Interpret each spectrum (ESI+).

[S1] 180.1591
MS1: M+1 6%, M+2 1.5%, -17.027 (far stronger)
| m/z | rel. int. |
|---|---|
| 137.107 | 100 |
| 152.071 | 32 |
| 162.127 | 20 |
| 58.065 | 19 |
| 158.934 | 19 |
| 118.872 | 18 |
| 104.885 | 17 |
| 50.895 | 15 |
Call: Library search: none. Formula: undetermined. It comes off at 12.2 min.

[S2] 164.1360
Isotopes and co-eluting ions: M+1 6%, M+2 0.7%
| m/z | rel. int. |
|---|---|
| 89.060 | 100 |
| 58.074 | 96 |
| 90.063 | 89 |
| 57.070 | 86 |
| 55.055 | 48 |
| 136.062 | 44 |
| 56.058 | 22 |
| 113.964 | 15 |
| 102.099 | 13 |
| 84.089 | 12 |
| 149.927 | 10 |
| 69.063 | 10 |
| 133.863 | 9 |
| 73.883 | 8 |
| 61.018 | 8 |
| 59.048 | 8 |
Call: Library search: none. Formula: undetermined. It comes off at 12.4 min.

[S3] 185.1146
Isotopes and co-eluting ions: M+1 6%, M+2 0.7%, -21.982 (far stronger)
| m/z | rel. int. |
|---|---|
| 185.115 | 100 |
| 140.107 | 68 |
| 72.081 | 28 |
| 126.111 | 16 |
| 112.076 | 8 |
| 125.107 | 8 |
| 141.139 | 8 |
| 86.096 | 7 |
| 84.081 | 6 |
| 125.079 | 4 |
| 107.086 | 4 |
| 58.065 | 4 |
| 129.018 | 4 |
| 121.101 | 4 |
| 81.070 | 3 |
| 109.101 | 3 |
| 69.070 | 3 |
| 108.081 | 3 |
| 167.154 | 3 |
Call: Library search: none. Formula: undetermined. Low-mass fragments fit 140.107 C8H14NO+, 125.107 C7H13N2+, 112.076 C6H10NO+. It comes off at 12.4 min.

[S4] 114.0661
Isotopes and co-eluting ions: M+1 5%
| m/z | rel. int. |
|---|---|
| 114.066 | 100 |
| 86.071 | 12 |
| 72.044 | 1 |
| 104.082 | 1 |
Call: Likely Creatinine, CN1CC(=O)NC1=N or a close isomer (C4H7N3O, [M+H]+). Estimated probability 0.71. It comes off at 12.4 min.
Peaks: 72.044: C3H6NO+ (loss of CH2N2); 86.071: C3H8N3+ (loss of CO); 114.066: precursor
Chance of each structure: Creatinine, CN1CC(=O)NC1=N as [M+H]+, p=36%; Creatine, CN(CC(=O)O)C(=N)N as [M+H-H2O]+, p=5%; none of these, p=59%

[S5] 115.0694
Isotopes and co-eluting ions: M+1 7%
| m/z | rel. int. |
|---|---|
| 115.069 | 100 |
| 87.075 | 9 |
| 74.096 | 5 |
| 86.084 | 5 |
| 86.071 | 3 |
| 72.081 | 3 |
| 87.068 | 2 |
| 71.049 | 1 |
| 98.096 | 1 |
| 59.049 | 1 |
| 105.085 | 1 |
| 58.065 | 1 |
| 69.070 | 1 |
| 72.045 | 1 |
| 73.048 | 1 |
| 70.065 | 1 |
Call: Composition C4H8N3O+; not identified further. What was isolated is the M+1 isotope of that ion. It comes off at 12.2 min.

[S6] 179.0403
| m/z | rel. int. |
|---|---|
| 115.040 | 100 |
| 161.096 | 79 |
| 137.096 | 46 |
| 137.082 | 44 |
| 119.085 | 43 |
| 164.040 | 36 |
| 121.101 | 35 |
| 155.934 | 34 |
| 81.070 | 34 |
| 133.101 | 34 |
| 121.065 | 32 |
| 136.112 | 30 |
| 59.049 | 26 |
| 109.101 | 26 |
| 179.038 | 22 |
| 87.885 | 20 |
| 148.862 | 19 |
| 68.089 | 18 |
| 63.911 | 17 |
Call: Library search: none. Formula: undetermined. It comes off at 12.4 min.

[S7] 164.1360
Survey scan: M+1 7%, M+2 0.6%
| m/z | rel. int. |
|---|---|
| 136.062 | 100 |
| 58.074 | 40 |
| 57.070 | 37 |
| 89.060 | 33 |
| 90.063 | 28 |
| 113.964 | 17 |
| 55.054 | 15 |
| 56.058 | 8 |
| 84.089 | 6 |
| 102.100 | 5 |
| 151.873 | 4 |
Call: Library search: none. Formula: undetermined. It comes off at 12.3 min.

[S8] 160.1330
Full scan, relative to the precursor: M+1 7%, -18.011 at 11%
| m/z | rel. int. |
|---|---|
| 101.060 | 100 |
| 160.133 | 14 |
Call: Tentatively Propionylcholine, CCC(=O)OCC[N+](C)(C)C (C8H18NO2, [M]+). Estimated probability 0.62. It comes off at 12.3 min.
Peaks: 101.060: C5H9O2+ (loss of C3H9N); 160.133: precursor
Chance of each structure for C8H18NO2 [M]+: Propionylcholine, CCC(=O)OCC[N+](C)(C)C, p=62%; none of these, p=38%

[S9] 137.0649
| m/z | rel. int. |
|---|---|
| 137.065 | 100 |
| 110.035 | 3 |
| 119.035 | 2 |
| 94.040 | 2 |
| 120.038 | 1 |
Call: Composition C5H6N5+; not identified further. What was isolated is the M+1 isotope of that ion. Estimated probability 0.98. The spectrum may be mixed. It comes off at 12.3 min.

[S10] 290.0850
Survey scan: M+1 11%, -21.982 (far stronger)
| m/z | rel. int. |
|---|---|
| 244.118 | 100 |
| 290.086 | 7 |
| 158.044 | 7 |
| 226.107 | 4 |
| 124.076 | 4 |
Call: Composition C10H13N5NaO4+; not identified further. Another ion of the same compound would help confirm this. Much of the strong signal is not assigned to this ion. It comes off at 12.4 min.

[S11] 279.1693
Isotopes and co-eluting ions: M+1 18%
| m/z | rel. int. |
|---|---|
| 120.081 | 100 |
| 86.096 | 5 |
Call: [M+H]+ of C15H22N2O3; a weak lead is H-Phe-Leu-OH, CC(C)CC(NC(=O)C(N)Cc1ccccc1)C(=O)O or something close to it. Likely class: Carboxylic acids and derivatives. Estimated probability 0.55. It comes off at 12.3 min.
Peaks: 86.096: C5H12N+; 120.081: C8H10N+

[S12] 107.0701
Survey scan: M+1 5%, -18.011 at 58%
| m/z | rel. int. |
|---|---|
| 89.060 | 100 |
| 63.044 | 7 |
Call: [M+H]+ of C4H10O3; a weak lead is Diethylene glycol, OCCOCCO or something close to it. Estimated probability 0.52. It comes off at 12.3 min.
Peaks: 63.044: C2H7O2+ (loss of C2H4O); 89.060: C4H9O2+ (loss of H2O)
Chance of each structure for C4H10O3 [M+H]+: Diethylene glycol, OCCOCCO, p=47%; none of these, p=53%

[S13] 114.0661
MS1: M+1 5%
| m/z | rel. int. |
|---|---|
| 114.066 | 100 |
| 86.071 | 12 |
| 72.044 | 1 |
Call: Likely formula C4H7N3O ([M+H]+, ion C4H8N3O+). Estimated probability 0.86. It comes off at 12.3 min.
Peaks: 72.044: C3H6NO+ (loss of CH2N2); 86.071: C3H8N3+ (loss of CO); 114.066: precursor
Chance of each structure: Creatinine, CN1CC(=O)NC1=N as [M+H]+, p=30%; Creatine, CN(CC(=O)O)C(=N)N as [M+H-H2O]+, p=18%; Cc1[nH]c(N)nc1O as [M+H]+ (in silico), p=6%; none of these, p=46%

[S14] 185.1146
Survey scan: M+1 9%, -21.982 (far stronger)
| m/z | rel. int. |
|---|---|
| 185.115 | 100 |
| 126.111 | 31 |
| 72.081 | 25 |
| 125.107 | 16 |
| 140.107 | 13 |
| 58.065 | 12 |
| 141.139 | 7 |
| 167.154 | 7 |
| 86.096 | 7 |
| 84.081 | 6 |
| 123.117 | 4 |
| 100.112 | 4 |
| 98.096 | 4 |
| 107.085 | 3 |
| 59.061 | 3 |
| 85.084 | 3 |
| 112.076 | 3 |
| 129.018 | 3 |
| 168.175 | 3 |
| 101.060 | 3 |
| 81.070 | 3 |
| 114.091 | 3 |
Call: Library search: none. Formula: undetermined. Low-mass fragments fit 140.107 C8H14NO+, 125.107 C7H13N2+, 114.091 C6H12NO+, 112.076 C6H10NO+. It comes off at 12.3 min.

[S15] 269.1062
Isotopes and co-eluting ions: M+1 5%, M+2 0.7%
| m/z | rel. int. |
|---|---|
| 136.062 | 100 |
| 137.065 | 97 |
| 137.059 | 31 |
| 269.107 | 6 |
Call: Likely Adenosine, Nc1ncnc2c1ncn2C1OC(CO)C(O)C1O or a close isomer (C10H13N5O4, [M+H]+). What was isolated is the M+1 isotope of that ion. Estimated probability 0.71. It comes off at 12.2 min.

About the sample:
Species: Mus musculus
Acquired on: Thermo Exactive Plus Orbitrap
This injection: material: bone marrow-derived macrophages; method: HILIC, positive mode; time: 9 h; genotype: wild type; treatment: cystine starvation; chromatography: HILIC; XBridge BEH Amide (150 x 2.1mm, 2.5um)
Title: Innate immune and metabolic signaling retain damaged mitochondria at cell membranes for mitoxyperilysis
